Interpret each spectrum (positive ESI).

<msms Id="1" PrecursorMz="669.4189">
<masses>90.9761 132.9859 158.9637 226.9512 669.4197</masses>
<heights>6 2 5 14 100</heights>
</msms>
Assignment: The ion is C34H62NaO11+. This ion alone may not settle the call. RT 717 s.

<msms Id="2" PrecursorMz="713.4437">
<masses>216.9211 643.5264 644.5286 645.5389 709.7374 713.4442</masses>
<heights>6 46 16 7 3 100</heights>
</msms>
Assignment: Tentative composition C36H66NaO12+. This ion alone may not settle the call. RT 703 s.

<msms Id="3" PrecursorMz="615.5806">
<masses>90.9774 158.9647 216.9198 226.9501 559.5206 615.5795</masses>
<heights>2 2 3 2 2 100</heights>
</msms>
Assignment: Likely inorganic or metal-containing ion. RT 698 s.

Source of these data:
Species: Homo sapiens
Mass spectrometer: maXis
Preparation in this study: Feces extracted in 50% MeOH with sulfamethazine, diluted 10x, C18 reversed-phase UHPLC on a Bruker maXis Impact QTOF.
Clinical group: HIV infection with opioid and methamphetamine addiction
Extract: 50% methanol
Treatment: no buffer
Material: feces
Method: C18 RP-UHPLC, Bruker maXis Impact
Title: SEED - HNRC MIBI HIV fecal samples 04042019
